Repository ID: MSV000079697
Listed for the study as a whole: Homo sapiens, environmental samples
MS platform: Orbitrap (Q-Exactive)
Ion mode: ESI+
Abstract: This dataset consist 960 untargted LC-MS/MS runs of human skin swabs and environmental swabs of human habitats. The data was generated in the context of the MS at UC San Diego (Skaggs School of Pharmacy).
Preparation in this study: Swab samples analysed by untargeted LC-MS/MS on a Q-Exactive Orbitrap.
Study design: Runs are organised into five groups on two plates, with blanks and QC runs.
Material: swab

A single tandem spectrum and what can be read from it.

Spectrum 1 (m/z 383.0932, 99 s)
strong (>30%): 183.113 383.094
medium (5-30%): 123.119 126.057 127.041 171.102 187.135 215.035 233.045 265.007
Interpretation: Best ion formula, uncertain: C15H20NaO10+. This scan alone may not settle the call.
